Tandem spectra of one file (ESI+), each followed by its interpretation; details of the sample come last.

Spectrum(spectrumId="F1", parentMz=313.1583, charge="1+", peaks=[(91.0539, 74, "C7H7+"), (105.0334, 18, "C7H5O+"), (107.0490, 15, "C7H7O+"), (117.0697, 90, "C9H9+"), (128.9536, 4), (149.0597, 100), (191.0704, 4), (202.9217, 5), (207.1160, 4, "C16H15+"), (217.1012, 16, "C17H13+"), (227.1999, 5), (235.1118, 100, "C17H15O+"), (255.8888, 7), (270.2783, 5), (271.1668, 4), (284.2946, 72), (285.2983, 31), (295.1490, 5, "C23H19+")])
Result: Ion formula probably C23H21O+. This spectrum alone may not be enough to confirm it. Eluted at 1024 s.
Chance of each structure for C23H20O [M+H]+: 1,3,5-triphenylpent-4-en-1-one, O=C(CC(C=Cc1ccccc1)c1ccccc1)c1ccccc1, p=0.13 | other, p=0.87

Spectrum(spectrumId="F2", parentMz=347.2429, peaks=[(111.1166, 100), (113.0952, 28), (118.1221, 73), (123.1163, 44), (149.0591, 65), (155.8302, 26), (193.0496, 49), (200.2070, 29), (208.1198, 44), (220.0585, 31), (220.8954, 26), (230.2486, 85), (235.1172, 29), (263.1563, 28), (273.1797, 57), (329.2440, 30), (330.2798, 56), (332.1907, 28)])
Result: Fragments with one fitting formula: 123.1163 C9H15+, 118.1221 C6H16NO+, 111.1166 C8H15+. Eluted at 1186 s.

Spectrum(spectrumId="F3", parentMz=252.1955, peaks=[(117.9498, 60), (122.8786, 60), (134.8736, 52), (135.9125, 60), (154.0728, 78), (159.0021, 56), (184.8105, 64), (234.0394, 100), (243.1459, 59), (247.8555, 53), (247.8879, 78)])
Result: Ion formula probably C15H26NO2+. Eluted at 1151 s.

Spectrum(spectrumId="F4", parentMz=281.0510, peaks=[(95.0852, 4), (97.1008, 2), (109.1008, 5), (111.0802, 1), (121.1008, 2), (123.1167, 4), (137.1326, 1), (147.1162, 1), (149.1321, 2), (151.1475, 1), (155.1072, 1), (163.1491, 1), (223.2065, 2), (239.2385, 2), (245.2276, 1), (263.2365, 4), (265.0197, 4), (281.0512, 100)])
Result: Unassigned. Eluted at 999 s.

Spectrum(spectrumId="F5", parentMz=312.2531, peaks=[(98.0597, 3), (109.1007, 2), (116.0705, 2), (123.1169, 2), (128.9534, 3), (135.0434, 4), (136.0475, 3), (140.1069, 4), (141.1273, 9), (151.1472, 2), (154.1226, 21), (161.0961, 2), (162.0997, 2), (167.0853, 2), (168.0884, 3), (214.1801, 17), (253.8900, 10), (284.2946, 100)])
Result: Fragments with one fitting formula: 154.1226 C9H16NO+, 141.1273 C9H17O+. Eluted at 1122 s.

Spectrum(spectrumId="F6", parentMz=235.1692, peaks=[(95.0857, 1, "C7H11+"), (97.1010, 1, "C7H13+"), (109.1005, 1, "C8H13+"), (118.1224, 3), (123.0434, 1, "C7H7O2+"), (123.1165, 2, "C9H15+"), (128.9534, 10), (135.0801, 1, "C9H11O+"), (137.0605, 1, "C8H9O2+"), (137.1311, 1), (151.0753, 2, "C9H11O2+"), (151.1476, 1, "C11H19+"), (163.1111, 1, "C11H15O+"), (165.0909, 2, "C10H13O2+"), (179.1066, 11, "C11H15O2+"), (189.1644, 1, "C14H21+"), (193.0204, 2), (235.1692, 100, "C15H23O2+ (precursor)")])
Result: Ion formula probably C15H23O2+. Eluted at 1224 s.

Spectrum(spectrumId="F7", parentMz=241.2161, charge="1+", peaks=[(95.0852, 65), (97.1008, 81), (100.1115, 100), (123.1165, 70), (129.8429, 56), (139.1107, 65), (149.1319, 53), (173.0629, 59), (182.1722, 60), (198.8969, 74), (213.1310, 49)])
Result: Ion formula C15H29O2+; adduct and structure open. A better scan would help confirm this. Eluted at 1089 s.

Spectrum(spectrumId="F8", parentMz=346.2165, charge="1+", peaks=[(91.0539, 24, "C7H7+"), (94.0030, 2), (94.9323, 2), (105.0694, 5, "C8H9+"), (115.0886, 2), (117.0695, 12, "C9H9+"), (128.8922, 2), (129.0698, 25, "C10H9+"), (131.0854, 69, "C10H11+"), (167.0858, 8, "C13H11+"), (181.1010, 10, "C14H13+"), (193.1019, 3), (207.1167, 100, "C16H15+"), (219.1176, 6), (233.1321, 17, "C18H17+"), (276.2156, 2), (311.1799, 9, "C24H23+"), (343.7040, 2)])
Result: Ion formula probably C24H28NO+. Eluted at 1019 s.

Spectrum(spectrumId="F9", parentMz=368.3148, charge="1+", peaks=[(95.0852, 2), (106.0860, 100, "C4H12NO2+"), (109.1009, 2), (123.1164, 1), (128.9540, 1), (307.2632, 18, "C20H35O2+"), (350.3053, 7, "C22H40NO2+"), (368.3158, 45, "C22H42NO3+ (precursor)")])
Result: Tentatively the lipid FA 18:2 amide of diethanolamine (C22H41NO3, [M+H]+). Eluted at 1202 s.

Spectrum(spectrumId="F10", parentMz=263.2004, peaks=[(95.0852, 3, "C7H11+"), (97.1011, 6, "C7H13+"), (104.9918, 5), (109.1010, 6, "C8H13+"), (121.1014, 3, "C9H13+"), (123.0806, 3, "C8H11O+"), (123.1169, 9, "C9H15+"), (132.1383, 60), (135.0802, 15, "C9H11O+"), (149.0963, 9, "C10H13O+"), (151.0750, 10, "C9H11O2+"), (175.1117, 32, "C12H15O+"), (179.1064, 14, "C11H15O2+"), (189.1277, 6, "C13H17O+"), (193.1227, 9, "C12H17O2+"), (245.1901, 9, "C17H25O+"), (245.2262, 18), (263.2008, 100, "C17H27O2+ (precursor)")])
Result: Likely formula C17H26O2 ([M+H]+, ion C17H27O2+). Eluted at 998 s.

Spectrum(spectrumId="F11", parentMz=249.1845, peaks=[(97.0439, 3), (118.1260, 34), (123.1510, 6), (125.0329, 2), (132.0563, 100, "C9H8O+•"), (136.9556, 3), (148.9642, 4), (151.1230, 6), (161.1136, 11), (165.1245, 8), (175.1543, 3), (176.1497, 8), (179.1836, 8), (193.2046, 11), (205.2301, 3), (207.0901, 4), (222.1440, 2), (231.2584, 31)])
Result: Likely formula C16H24O2 ([M+H]+, ion C16H25O2+). Likely class: Organooxygen compounds. A better scan would help confirm this. Eluted at 1126 s.

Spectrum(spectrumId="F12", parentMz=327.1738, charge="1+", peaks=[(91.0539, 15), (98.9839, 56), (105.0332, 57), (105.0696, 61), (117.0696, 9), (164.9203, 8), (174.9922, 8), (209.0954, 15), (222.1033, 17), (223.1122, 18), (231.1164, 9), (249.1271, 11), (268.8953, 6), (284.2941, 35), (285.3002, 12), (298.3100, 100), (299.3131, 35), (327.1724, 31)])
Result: Precursor loses C6H6 to 249.1271. Fragments with one fitting formula: 117.0696 C9H9+, 105.0696 C8H9+, 91.0539 C7H7+. Eluted at 1126 s.

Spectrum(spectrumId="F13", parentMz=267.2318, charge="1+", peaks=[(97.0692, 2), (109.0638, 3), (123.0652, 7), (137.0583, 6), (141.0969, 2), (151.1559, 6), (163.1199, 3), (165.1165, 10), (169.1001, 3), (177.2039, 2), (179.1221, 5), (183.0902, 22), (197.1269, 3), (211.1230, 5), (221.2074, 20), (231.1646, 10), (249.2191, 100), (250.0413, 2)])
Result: Ion formula probably C17H31O2+. Eluted at 1229 s.

Spectrum(spectrumId="F14", parentMz=279.1591, peaks=[(95.0851, 14, "C7H11+"), (97.9948, 6), (98.9433, 6), (109.1010, 14, "C8H13+"), (123.1165, 17, "C9H15+"), (137.1320, 11, "C10H17+"), (149.0234, 100, "C8H5O3+"), (151.1113, 13, "C10H15O+"), (153.0905, 8, "C9H13O2+"), (195.1380, 7, "C12H19O2+"), (209.1538, 8, "C13H21O2+"), (213.0080, 6), (261.2210, 29)])
Result: Likely formula C16H22O4 ([M+H]+, ion C16H23O4+). Likely class: Benzene and substituted derivatives. Eluted at 1229 s.
Chance of each structure for C16H22O4 [M+H]+: Dibutyl phthalate, CCCCOC(=O)c1ccccc1C(=O)OCCCC, p=0.30 | Diisobutyl phthalate, CC(C)COC(=O)c1ccccc1C(=O)OCC(C)C, p=0.10 | MEHP, CCCCC(CC)COC(=O)c1ccccc1C(=O)O, p=0.04 | other, p=0.56

Spectrum(spectrumId="F15", parentMz=327.1743, charge="1+", peaks=[(91.0537, 17, "C7H7+"), (98.9839, 77), (105.0332, 44, "C7H5O+"), (105.0696, 14, "C8H9+"), (117.0707, 5, "C9H9+"), (128.9531, 9), (129.0697, 52, "C10H9+"), (135.0801, 5, "C9H11O+"), (140.1435, 14), (153.0695, 6, "C12H9+"), (174.9913, 7), (205.1003, 8, "C16H13+"), (207.1167, 100, "C16H15+"), (224.9798, 5), (225.1461, 33), (233.0361, 8), (239.7624, 4), (284.2928, 11)])
Result: Ion formula probably C24H23O+. Eluted at 1054 s.
Chance of each structure for C24H22O [M+H]+: O=C(CC(CC=Cc1ccccc1)c1ccccc1)c1ccccc1 (in silico), p=0.15 | other, p=0.85

Spectrum(spectrumId="F16", parentMz=279.1590, charge="1+", peaks=[(95.0852, 20, "C7H11+"), (109.1006, 19, "C8H13+"), (124.1121, 20), (125.1151, 10), (145.1876, 8), (149.0232, 100, "C8H5O3+"), (149.0954, 9, "C10H13O+"), (152.1074, 17), (153.1096, 8), (177.1638, 12, "C13H21+"), (181.1224, 10, "C11H17O2+"), (201.0471, 11), (201.1639, 9, "C15H21+"), (223.1704, 13), (243.2102, 10), (245.2269, 7), (251.2581, 15), (261.2214, 38)])
Result: Likely formula C16H22O4 ([M+H]+, ion C16H23O4+). Likely class: Benzene and substituted derivatives. Eluted at 1101 s.

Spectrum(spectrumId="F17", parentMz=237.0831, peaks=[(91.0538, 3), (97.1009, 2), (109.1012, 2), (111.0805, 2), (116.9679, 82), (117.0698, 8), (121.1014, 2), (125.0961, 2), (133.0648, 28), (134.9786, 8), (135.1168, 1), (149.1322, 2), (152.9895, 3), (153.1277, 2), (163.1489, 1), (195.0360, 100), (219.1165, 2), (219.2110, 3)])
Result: Probably not a sample metabolite as such: calcium adduct ion, CaC8H21O3S+. Eluted at 1107 s.

Spectrum(spectrumId="F18", parentMz=279.1587, charge="1+", peaks=[(95.0853, 17, "C7H11+"), (107.0575, 6), (107.0859, 11, "C8H11+"), (109.1012, 15, "C8H13+"), (121.1013, 12, "C9H13+"), (123.0807, 8, "C8H11O+"), (123.1168, 10, "C9H15+"), (135.0470, 6), (149.0232, 100, "C8H5O3+"), (156.1558, 6), (179.2140, 7), (195.1378, 8, "C12H19O2+"), (201.0462, 26), (219.0566, 18), (261.0941, 10), (261.1729, 6), (261.2199, 15)])
Result: Likely formula C16H22O4 ([M+H]+, ion C16H23O4+). Likely class: Benzene and substituted derivatives. Eluted at 1170 s.
Chance of each structure for C16H22O4 [M+H]+: Dibutyl phthalate, CCCCOC(=O)c1ccccc1C(=O)OCCCC, p=0.13 | Diisobutyl phthalate, CC(C)COC(=O)c1ccccc1C(=O)OCC(C)C, p=0.03 | other, p=0.84

Spectrum(spectrumId="F19", parentMz=263.2003, charge="1+", peaks=[(97.1009, 7, "C7H13+"), (123.1169, 7, "C9H15+"), (132.1383, 25), (133.0646, 3, "C9H9O+"), (135.0804, 16, "C9H11O+"), (137.0596, 2, "C8H9O2+"), (147.0805, 8, "C10H11O+"), (149.0958, 7, "C10H13O+"), (151.0753, 27, "C9H11O2+"), (161.0961, 7, "C11H13O+"), (165.0911, 40, "C10H13O2+"), (175.1118, 40, "C12H15O+"), (179.1067, 5, "C11H15O2+"), (189.1277, 6, "C13H17O+"), (203.1434, 2, "C14H19O+"), (245.1900, 6, "C17H25O+"), (245.2274, 2), (263.2003, 100, "C17H27O2+ (precursor)")])
Result: Likely formula C17H26O2 ([M+H]+, ion C17H27O2+). Eluted at 1195 s.

Spectrum(spectrumId="F20", parentMz=279.1591, peaks=[(94.9774, 7), (95.0846, 12, "C7H11+"), (109.1014, 12, "C8H13+"), (118.8760, 7), (120.0162, 7), (130.8780, 8), (135.1744, 8), (149.0234, 100, "C8H5O3+"), (149.1319, 8, "C11H17+"), (163.8168, 7), (185.0475, 9), (189.0108, 8), (203.1796, 9), (261.2219, 27)])
Result: Likely formula C16H22O4 ([M+H]+, ion C16H23O4+). Likely class: Benzene and substituted derivatives. A better scan would help confirm this. Eluted at 1041 s.
Chance of each structure for C16H22O4 [M+H]+: Dibutyl phthalate, CCCCOC(=O)c1ccccc1C(=O)OCCCC, p=0.30 | Diisobutyl phthalate, CC(C)COC(=O)c1ccccc1C(=O)OCC(C)C, p=0.07 | Octyl hydrogen phthalate, CCCCCCCCOC(=O)c1ccccc1C(=O)O, p=0.05 | other, p=0.58

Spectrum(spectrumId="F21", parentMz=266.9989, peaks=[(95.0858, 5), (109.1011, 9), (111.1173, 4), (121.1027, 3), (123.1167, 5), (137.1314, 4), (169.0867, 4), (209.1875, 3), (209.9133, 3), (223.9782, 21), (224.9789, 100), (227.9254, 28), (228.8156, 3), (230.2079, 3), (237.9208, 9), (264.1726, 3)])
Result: No confident match or formula. Eluted at 1026 s.

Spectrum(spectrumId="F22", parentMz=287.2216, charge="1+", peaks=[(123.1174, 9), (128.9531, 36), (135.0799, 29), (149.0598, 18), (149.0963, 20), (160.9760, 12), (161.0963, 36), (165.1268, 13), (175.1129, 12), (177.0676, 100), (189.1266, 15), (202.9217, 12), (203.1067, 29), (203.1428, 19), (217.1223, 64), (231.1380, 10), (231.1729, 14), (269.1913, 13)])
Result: Ion formula probably C16H31O4+. This ion alone may not settle the call. Eluted at 1097 s.

Spectrum(spectrumId="F23", parentMz=310.3098, charge="1+", peaks=[(91.0538, 13, "C7H7+"), (95.0852, 18, "C7H11+"), (97.1008, 18, "C7H13+"), (109.1009, 36, "C8H13+"), (111.1165, 23, "C8H15+"), (121.1009, 10, "C9H13+"), (123.1166, 30, "C9H15+"), (127.1117, 14, "C8H15O+"), (135.0439, 98), (137.1322, 19, "C10H17+"), (149.1323, 17, "C11H17+"), (151.1480, 40, "C11H19+"), (161.0959, 100), (165.1637, 14, "C12H21+"), (167.1428, 10, "C11H19O+"), (177.0546, 11), (191.1792, 21), (310.3093, 12, "C20H40NO+ (precursor)")])
Result: Ion formula probably C20H40NO+. Eluted at 1203 s.

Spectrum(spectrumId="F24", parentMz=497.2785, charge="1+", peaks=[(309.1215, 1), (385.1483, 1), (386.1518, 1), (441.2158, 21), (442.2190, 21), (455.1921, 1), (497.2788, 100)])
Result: Ion formula probably C24H41N4O5S+. A better scan would help confirm this. Eluted at 1168 s.

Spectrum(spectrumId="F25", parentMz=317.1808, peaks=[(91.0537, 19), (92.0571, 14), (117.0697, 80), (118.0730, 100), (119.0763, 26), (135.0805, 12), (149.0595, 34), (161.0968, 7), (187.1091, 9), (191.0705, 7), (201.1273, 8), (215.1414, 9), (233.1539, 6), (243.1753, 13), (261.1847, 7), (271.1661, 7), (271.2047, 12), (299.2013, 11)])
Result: Fragments with one fitting formula: 117.0697 C9H9+, 91.0537 C7H7+. Possible markers: 91.0537 (benzyl or tropylium). Eluted at 1080 s.

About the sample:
Sample origin: Homo sapiens
Instrument: LTQ Orbitrap Velos
Preparation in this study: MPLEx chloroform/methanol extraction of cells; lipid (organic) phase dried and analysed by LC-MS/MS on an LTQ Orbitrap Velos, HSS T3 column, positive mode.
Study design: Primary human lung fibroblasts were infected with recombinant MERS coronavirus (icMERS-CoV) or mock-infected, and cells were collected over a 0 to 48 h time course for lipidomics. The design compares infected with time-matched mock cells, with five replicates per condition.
Treatment: icMERS-CoV infection
Time: 24 h
Material: primary lung fibroblasts
Method: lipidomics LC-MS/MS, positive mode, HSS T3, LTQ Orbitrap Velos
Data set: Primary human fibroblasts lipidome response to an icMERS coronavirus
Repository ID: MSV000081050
